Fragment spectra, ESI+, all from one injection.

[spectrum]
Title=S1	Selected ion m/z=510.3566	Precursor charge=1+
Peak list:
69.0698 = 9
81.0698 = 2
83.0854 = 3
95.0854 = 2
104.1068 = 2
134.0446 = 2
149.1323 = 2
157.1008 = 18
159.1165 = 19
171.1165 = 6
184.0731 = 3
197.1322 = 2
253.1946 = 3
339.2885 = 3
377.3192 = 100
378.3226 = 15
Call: Ion formula probably C32H48NO4+. Retention time: 6.7 min.
Peak formulas, by exact mass: 377.3192: C28H41+; 171.1165: C13H15+; 159.1165: C12H15+; 157.1008: C12H13+; 69.0698: C5H9+

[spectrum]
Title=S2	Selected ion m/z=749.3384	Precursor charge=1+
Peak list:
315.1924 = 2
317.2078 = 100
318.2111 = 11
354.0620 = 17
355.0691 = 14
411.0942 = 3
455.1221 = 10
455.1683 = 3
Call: Candidate ion formulas, none certain: C40H53N4O6S2+ (100% of fragment height). Retention time: 6.8 min.

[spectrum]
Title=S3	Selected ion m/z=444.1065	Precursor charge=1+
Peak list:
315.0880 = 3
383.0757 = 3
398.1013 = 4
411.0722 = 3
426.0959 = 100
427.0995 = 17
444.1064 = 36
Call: Likely formula C25H17NO7 ([M+H]+, ion C25H18NO7+). Retention time: 6.8 min.
Structure candidates for C25H17NO7 [M+H]+, most likely first: COc1ccc2c3c(n(-c4ccc(O)c(C(=O)O)c4)c(=O)c2c1OC)-c1ccccc1C3=O 35%; something else 65%
Peak formulas, by exact mass: 444.1064: precursor; 426.0959: C25H16NO6+; 398.1013: C24H16NO5+

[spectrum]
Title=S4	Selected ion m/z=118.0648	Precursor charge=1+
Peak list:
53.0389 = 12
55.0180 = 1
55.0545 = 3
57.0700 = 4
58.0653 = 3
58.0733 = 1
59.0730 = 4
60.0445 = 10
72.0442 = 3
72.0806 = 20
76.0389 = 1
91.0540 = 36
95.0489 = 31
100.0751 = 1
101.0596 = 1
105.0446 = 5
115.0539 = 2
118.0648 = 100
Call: Ion formula probably C8H8N+. Retention time: 6.8 min.

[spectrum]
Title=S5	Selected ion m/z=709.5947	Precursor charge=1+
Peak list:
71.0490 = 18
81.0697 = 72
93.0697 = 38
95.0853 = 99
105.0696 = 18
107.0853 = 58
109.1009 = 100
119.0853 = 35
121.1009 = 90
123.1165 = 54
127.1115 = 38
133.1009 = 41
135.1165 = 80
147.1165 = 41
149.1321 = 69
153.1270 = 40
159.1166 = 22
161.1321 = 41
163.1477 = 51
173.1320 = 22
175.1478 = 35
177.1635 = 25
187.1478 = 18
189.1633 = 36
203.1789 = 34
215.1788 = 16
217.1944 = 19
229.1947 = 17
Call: Candidate ion formulas, none certain: C43H81O7+ (100% of fragment height). Top candidate: [M+H]+ of C43H80O7. Under C43H81O7+: peaks explained: 229.1947 C17H25+, 217.1944 C16H25+, 215.1788 C16H23+, 203.1789 C15H23+, 189.1633 C14H21+, 187.1478 C14H19+, 177.1635 C13H21+, 175.1478 C13H19+, 173.1320 C13H17+, 163.1477 C12H19+, 161.1321 C12H17+, 159.1166 C12H15+, 153.1270 C10H17O+, 149.1321 C11H17+, 147.1165 C11H15+, 135.1165 C10H15+, 133.1009 C10H13+, 127.1115 C8H15O+, 123.1165 C9H15+, 121.1009 C9H13+, 119.0853 C9H11+, 109.1009 C8H13+, 107.0853 C8H11+, 105.0696 C8H9+, 95.0853 C7H11+, 93.0697 C7H9+, 81.0697 C6H9+, 71.0490 C4H7O+. Retention time: 6.8 min.

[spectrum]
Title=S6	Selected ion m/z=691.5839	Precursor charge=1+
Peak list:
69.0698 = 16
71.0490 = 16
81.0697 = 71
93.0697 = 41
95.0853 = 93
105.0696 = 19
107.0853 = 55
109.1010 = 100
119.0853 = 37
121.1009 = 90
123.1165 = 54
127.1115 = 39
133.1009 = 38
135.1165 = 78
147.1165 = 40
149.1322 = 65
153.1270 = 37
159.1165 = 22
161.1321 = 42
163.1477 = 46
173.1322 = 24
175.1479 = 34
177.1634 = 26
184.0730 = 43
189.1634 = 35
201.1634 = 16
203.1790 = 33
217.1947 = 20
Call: Candidate ion formulas, none certain: C43H79O6+ (100% of fragment height). Top candidate: [M+H]+ of C43H78O6. Under C43H79O6+: fragment formulas: 217.1947 C16H25+, 203.1790 C15H23+, 201.1634 C15H21+, 189.1634 C14H21+, 177.1634 C13H21+, 175.1479 C13H19+, 173.1322 C13H17+, 163.1477 C12H19+, 161.1321 C12H17+, 159.1165 C12H15+, 153.1270 C10H17O+, 149.1322 C11H17+, 147.1165 C11H15+, 135.1165 C10H15+, 133.1009 C10H13+, 127.1115 C8H15O+, 123.1165 C9H15+, 121.1009 C9H13+, 119.0853 C9H11+, 109.1010 C8H13+, 107.0853 C8H11+, 105.0696 C8H9+, 95.0853 C7H11+, 93.0697 C7H9+, 81.0697 C6H9+, 71.0490 C4H7O+, 69.0698 C5H9+. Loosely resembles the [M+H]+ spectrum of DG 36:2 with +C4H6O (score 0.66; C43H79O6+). Retention time: 6.8 min.

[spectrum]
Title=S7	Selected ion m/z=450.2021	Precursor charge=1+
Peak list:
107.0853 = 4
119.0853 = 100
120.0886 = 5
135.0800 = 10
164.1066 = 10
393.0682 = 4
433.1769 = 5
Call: Ion formula probably C24H33ClNO5+. This ion alone may not settle the call. Retention time: 6.8 min.
Peak formulas, by exact mass: 433.1769: C24H30ClO5+; 164.1066: C10H14NO+; 135.0800: C9H11O+; 119.0853: C9H11+

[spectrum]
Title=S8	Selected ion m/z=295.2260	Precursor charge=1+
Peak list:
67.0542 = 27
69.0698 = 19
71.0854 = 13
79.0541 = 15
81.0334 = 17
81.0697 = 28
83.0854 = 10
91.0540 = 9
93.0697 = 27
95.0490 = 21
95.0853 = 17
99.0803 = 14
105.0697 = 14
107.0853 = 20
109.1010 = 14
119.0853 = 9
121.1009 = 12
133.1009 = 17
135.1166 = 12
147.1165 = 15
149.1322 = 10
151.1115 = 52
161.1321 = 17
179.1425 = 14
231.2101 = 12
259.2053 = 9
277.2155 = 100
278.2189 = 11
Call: A weak lead: FA 18:3;O, C18H30O3, [M+H]+. Retention time: 6.8 min.
Peak formulas, by exact mass: 277.2155: C18H29O2+; 259.2053: C18H27O+; 231.2101: C17H27+; 179.1425: C12H19O+; 161.1321: C12H17+; 151.1115: C10H15O+; 149.1322: C11H17+; 147.1165: C11H15+; 135.1166: C10H15+; 133.1009: C10H13+; 121.1009: C9H13+; 119.0853: C9H11+; 109.1010: C8H13+; 107.0853: C8H11+; 105.0697: C8H9+; 99.0803: C6H11O+; 95.0853: C7H11+; 95.0490: C6H7O+; 93.0697: C7H9+; 91.0540: C7H7+; 83.0854: C6H11+; 81.0697: C6H9+; 81.0334: C5H5O+; 79.0541: C6H7+; 71.0854: C5H11+; 69.0698: C5H9+; 67.0542: C5H7+

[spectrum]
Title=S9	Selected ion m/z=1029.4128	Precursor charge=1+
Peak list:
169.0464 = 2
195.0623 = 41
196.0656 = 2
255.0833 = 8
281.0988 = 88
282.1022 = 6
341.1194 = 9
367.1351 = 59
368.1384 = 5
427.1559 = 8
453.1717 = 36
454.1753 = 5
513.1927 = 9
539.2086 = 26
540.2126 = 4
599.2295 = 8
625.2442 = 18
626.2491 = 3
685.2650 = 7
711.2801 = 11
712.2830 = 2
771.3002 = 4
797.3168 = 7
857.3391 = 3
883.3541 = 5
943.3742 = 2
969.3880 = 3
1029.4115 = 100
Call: Likely formula C46H70O24 ([M+Na]+, ion C46H70NaO24+). Retention time: 6.8 min.
Structure candidates for C46H70O24 [M+Na]+, most likely first: CC(=O)OC(C)CC(=O)OC(C)CC(=O)OC(C)CC(=O)OC(C)CC(=O)OC(C)CC(=O)OC(C)CC(=O)OC(C)CC(=O)OC(C)CC(=O)OC(C)CC(=O)OC(C)CC(=O)OC(C)CC(=O)O (in silico) 22%; something else 78%
Peak formulas, by exact mass: 1029.4115: precursor; 883.3541: C40H60NaO20+; 797.3168: C36H54NaO18+; 771.3002: C34H52NaO18+; 711.2801: C32H48NaO16+; 685.2650: C30H46NaO16+; 625.2442: C28H42NaO14+; 599.2295: C26H40NaO14+; 513.1927: C22H34NaO12+; 453.1717: C20H30NaO10+; 427.1559: C18H28NaO10+; 367.1351: C16H24NaO8+; 341.1194: C14H22NaO8+; 281.0988: C12H18NaO6+; 255.0833: C10H16NaO6+; 195.0623: C8H12NaO4+

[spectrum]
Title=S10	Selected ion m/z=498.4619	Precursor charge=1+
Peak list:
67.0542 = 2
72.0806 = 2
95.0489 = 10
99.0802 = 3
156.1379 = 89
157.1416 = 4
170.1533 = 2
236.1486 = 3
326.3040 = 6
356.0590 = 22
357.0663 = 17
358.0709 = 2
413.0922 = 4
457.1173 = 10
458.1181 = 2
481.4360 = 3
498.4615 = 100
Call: Ion formula probably C29H60N3O3+. Retention time: 6.8 min.
Peak formulas, by exact mass: 498.4615: precursor; 326.3040: C20H40NO2+; 156.1379: C9H18NO+; 95.0489: C6H7O+

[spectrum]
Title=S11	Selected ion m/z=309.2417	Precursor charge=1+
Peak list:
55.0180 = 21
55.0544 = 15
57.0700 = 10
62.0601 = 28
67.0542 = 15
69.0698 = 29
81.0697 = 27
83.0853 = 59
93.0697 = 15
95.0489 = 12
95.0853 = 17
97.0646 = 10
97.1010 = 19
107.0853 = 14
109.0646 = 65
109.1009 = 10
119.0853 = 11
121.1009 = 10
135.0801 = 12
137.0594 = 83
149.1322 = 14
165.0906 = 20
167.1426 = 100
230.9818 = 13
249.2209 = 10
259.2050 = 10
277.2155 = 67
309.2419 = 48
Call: Likely formula C19H32O3 ([M+H]+, ion C19H33O3+). Retention time: 6.8 min.
Peak formulas, by exact mass: 309.2419: precursor; 277.2155: C18H29O2+; 259.2050: C18H27O+; 249.2209: C17H29O+; 167.1426: C11H19O+; 165.0906: C10H13O2+; 149.1322: C11H17+; 137.0594: C8H9O2+; 135.0801: C9H11O+; 121.1009: C9H13+; 119.0853: C9H11+; 109.1009: C8H13+; 109.0646: C7H9O+; 107.0853: C8H11+; 97.1010: C7H13+; 97.0646: C6H9O+; 95.0853: C7H11+; 95.0489: C6H7O+; 93.0697: C7H9+; 83.0853: C6H11+; 81.0697: C6H9+; 69.0698: C5H9+; 67.0542: C5H7+; 57.0700: C4H9+; 55.0544: C4H7+; 55.0180: C3H3O+

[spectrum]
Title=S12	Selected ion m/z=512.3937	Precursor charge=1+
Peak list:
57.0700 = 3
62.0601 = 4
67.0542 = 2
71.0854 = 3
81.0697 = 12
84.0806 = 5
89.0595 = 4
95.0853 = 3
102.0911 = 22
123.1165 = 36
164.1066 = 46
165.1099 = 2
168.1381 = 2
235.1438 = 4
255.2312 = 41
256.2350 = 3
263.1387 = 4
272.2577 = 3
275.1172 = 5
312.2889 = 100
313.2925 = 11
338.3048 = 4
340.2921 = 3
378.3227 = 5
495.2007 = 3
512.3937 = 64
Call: Likely formula C29H53NO6 ([M+H]+, ion C29H54NO6+). Retention time: 6.8 min.
Structure candidates for C29H53NO6 [M+H]+, most likely first: CCCCCCCCCCCCCC(=O)OCCN1C(C)(C)CC(OC(=O)CCC(=O)O)CC1(C)C (in silico) 17%; something else 83%
Peak formulas, by exact mass: 512.3937: precursor; 312.2889: C19H38NO2+; 255.2312: C16H31O2+; 164.1066: C10H14NO+; 123.1165: C9H15+; 102.0911: C5H12NO+; 84.0806: C5H10N+; 81.0697: C6H9+

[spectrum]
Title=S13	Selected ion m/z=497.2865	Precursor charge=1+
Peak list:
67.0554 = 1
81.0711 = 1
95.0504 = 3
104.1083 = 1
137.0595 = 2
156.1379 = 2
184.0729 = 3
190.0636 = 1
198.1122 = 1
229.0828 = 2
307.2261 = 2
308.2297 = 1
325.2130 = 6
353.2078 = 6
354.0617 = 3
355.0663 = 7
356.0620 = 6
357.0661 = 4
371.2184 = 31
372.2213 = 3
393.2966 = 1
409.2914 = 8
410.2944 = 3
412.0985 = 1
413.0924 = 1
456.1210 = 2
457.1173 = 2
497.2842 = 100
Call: Likely formula C28H42O6 ([M+Na]+, ion C28H42NaO6+). A better scan would help confirm this. Retention time: 6.8 min.
Peak formulas, by exact mass: 497.2842: precursor; 371.2184: C21H32NaO4+; 353.2078: C21H30NaO3+; 325.2130: C20H30NaO2+; 307.2261: C19H31O3+; 229.0828: C12H14NaO3+; 184.0729: C9H12O4+•; 137.0595: C8H9O2+

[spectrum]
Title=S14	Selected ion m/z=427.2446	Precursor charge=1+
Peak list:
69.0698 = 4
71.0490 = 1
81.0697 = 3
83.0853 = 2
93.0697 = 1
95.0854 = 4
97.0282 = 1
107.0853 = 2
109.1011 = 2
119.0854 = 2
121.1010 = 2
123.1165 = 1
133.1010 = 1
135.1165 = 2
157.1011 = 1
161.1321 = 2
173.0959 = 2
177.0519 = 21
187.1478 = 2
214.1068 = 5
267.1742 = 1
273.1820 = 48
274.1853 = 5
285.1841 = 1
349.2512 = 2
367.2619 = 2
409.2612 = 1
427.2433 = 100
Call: Likely formula C24H36O5 ([M+Na]+, ion C24H36NaO5+). Retention time: 6.9 min.
Peak formulas, by exact mass: 427.2433: precursor; 273.1820: C16H26NaO2+; 187.1478: C14H19+; 177.0519: C8H10NaO3+; 109.1011: C8H13+; 107.0853: C8H11+; 95.0854: C7H11+; 81.0697: C6H9+; 69.0698: C5H9+

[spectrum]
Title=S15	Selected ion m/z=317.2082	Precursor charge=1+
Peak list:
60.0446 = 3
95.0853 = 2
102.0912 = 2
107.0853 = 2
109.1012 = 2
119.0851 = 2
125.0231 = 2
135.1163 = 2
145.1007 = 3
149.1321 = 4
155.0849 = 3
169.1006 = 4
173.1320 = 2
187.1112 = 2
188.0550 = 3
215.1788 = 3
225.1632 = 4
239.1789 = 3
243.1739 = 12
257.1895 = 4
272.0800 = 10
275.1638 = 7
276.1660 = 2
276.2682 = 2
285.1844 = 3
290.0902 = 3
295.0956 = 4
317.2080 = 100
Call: A weak lead: FA 18:3;O, C18H30O3, [M+Na]+. This ion alone may not settle the call. Retention time: 6.9 min.
Peak formulas, by exact mass: 317.2080: precursor; 257.1895: C18H25O+; 243.1739: C17H23O+; 239.1789: C18H23+; 225.1632: C17H21+; 215.1788: C16H23+; 173.1320: C13H17+; 169.1006: C13H13+; 155.0849: C12H11+; 149.1321: C11H17+; 145.1007: C11H13+; 135.1163: C10H15+; 125.0231: C6H5O3+; 119.0851: C9H11+; 109.1012: C8H13+; 107.0853: C8H11+; 95.0853: C7H11+

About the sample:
Mass spectrometer: Q Exactive
Run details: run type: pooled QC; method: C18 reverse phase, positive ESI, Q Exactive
Study: Chemical and Genetic Fungal Diversity
